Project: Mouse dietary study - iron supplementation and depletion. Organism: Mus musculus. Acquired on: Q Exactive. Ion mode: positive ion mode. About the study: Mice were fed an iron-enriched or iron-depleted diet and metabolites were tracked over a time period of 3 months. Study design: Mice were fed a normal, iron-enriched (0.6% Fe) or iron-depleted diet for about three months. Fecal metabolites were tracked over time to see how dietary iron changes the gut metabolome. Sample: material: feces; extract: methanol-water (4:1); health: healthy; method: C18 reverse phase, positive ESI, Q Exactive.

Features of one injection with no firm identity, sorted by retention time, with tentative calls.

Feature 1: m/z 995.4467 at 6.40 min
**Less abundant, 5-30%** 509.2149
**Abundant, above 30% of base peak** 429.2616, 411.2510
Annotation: Ion C48H76NaO16S2+, likely [2M+Na]+ of C24H38O8S; structure open. Another ion of the same compound would help confirm this. Confidence 0.81.

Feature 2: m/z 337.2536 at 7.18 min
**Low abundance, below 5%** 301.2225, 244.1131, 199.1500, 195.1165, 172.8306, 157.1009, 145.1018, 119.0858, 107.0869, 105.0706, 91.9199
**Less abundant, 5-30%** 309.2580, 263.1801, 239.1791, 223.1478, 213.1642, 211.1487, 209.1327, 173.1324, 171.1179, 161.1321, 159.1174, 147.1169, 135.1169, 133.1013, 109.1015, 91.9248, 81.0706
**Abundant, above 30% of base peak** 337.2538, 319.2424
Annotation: Ion C24H33O+, likely [M+H-2H2O]+ of C24H36O3; structure open. This scan alone may not settle the call. Confidence 0.82.
Candidates for C24H36O3 [M+H-2H2O]+, with the chance of each: CC(CCC=O)C1CCC2C3C(=O)CC4CC(=O)CCC4(C)C3CCC12C: 11%; CC(CCC=O)C1CC=C2C3=C(CC(O)C21C)C1(C)CCC(O)CC1CC3 (in silico): 3%; something else: 86%

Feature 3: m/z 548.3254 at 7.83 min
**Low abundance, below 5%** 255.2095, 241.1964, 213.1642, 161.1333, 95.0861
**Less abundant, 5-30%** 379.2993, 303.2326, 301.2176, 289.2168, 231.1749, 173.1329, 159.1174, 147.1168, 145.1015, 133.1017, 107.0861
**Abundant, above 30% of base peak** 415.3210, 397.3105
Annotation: Ion C27H50NO8S+, likely [M+NH4]+ of C27H46O8S; structure open.

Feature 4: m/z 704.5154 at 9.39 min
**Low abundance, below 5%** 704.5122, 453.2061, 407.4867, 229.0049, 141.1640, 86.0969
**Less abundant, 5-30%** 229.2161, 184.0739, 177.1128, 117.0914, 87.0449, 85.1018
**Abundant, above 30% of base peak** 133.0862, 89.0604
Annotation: Tentatively CCCCCCCCCCOCCOCCOCCOCCOCCOCCOCCOCCOCCOCCOCCOCCO or a related isomer (C34H70O13, [M+NH4]+). Class: Organooxygen compounds. Confidence 0.52.
Candidates for C34H70O13 [M+NH4]+, with the chance of each: CCCCCCCCCCOCCOCCOCCOCCOCCOCCOCCOCCOCCOCCOCCOCCO: 52%; something else: 48%

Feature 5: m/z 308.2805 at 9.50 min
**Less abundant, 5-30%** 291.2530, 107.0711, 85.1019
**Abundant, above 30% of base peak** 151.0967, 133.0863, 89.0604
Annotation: Tentatively 2-[2-(2-decoxyethoxy)ethoxy]ethanol, CCCCCCCCCCOCCOCCOCCO or a related isomer (C16H34O4, [M+NH4]+). Class: Organooxygen compounds. Confidence 0.56.
Candidates for C16H34O4 [M+NH4]+, with the chance of each: 2-[2-(2-decoxyethoxy)ethoxy]ethanol, CCCCCCCCCCOCCOCCOCCO: 56%; 2-[2-[2-(8-methylnonoxy)ethoxy]ethoxy]ethanol, CC(C)CCCCCCCOCCOCCOCCO: 11%; something else: 33%

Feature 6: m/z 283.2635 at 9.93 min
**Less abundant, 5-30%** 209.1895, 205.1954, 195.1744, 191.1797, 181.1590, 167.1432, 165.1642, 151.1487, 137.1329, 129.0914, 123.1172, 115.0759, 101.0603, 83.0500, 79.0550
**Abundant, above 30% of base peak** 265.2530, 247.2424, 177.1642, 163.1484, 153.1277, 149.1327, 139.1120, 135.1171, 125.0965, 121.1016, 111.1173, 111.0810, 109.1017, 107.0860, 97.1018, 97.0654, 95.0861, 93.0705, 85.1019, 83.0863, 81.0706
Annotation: Ion C18H35O2+, likely [M+H]+ of C18H34O2; structure open. Confidence 0.87.

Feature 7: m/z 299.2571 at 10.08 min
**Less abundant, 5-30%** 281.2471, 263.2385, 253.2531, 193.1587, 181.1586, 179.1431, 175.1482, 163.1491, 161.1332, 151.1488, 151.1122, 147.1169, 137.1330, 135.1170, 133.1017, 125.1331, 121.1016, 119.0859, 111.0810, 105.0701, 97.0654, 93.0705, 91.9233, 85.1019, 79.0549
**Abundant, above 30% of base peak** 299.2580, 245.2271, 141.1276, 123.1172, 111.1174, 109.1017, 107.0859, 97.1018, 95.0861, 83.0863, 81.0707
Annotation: Assigned ions: 141.1276 C9H17O+, 109.1017 C8H13+, 97.1018 C7H13+, 95.0861 C7H11+, 83.0863 C6H11+, 81.0707 C6H9+. Tentatively 10-Oxooctadecanoic acid, CCCCCCCCC(=O)CCCCCCCCC(=O)O (C18H34O3, [M+H]+). Confidence 0.62.
Candidates for C18H34O3 [M+H]+, with the chance of each: 10-Oxooctadecanoic acid, CCCCCCCCC(=O)CCCCCCCCC(=O)O: 62%; something else: 38%

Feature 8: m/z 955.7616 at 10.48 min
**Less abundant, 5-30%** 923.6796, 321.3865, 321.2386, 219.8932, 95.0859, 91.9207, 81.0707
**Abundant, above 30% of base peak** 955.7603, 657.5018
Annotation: Ion formula probably C57H104NaO9+. This scan alone may not settle the call.

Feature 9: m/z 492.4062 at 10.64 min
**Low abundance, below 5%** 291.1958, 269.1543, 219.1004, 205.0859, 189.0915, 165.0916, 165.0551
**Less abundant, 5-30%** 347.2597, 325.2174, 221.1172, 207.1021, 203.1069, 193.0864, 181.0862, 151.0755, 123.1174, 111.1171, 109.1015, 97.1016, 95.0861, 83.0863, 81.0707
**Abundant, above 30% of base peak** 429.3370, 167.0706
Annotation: Ion formula probably C30H54NO4+. Confidence 0.53.

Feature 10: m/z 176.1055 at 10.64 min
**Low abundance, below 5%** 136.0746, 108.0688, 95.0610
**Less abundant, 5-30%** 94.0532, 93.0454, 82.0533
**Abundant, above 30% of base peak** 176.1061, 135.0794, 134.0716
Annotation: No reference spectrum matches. No confident formula. Fragments with one fitting formula: 134.0716 C7H8N3+.

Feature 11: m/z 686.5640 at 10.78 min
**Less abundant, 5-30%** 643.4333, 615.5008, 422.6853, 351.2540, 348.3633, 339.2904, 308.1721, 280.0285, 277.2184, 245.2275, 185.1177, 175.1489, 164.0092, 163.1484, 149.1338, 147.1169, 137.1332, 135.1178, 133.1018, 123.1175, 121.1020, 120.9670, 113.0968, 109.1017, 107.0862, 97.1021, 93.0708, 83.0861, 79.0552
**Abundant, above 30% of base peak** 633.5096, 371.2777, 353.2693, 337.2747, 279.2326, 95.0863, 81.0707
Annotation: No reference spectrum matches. No confident formula. Fragments with one fitting formula: 135.1178 C10H15+, 123.1175 C9H15+, 121.1020 C9H13+, 109.1017 C8H13+, 107.0862 C8H11+, 95.0863 C7H11+, 93.0708 C7H9+, 81.0707 C6H9+.

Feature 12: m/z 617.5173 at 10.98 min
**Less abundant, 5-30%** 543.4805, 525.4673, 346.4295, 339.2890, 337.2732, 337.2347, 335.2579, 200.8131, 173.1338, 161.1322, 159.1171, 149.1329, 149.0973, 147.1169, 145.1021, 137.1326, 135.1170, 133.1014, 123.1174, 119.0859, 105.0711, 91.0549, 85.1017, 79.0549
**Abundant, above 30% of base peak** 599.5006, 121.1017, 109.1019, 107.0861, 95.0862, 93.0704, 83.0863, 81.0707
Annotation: Ion formula probably C39H69O5+. Confidence 0.70.

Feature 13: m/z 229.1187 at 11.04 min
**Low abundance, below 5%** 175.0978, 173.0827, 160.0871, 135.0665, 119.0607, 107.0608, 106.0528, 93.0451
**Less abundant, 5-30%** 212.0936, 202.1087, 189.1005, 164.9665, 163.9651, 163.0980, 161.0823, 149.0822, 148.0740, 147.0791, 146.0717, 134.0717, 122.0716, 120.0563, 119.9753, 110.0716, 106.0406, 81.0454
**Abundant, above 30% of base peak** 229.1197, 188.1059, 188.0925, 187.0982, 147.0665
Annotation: Fragments: 202.1087 C10H12N5+, 187.0982 C10H11N4+, 161.0823 C8H9N4+, 147.0665 C7H7N4+, 146.0717 C8H8N3+, 106.0406 C5H4N3+. Ion formula probably C11H13N6+. Confidence 0.57.

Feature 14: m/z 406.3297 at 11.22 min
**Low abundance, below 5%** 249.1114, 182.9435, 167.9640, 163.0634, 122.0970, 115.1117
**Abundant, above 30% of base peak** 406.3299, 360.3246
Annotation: Peaks explained: 360.3246 C22H43NNaO+, 122.0970 C8H12N+. Ion formula probably C23H45NNaO3+. Confidence 0.66.

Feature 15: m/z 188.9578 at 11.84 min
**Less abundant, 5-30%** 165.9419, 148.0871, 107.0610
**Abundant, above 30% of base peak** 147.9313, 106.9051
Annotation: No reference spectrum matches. No confident formula.
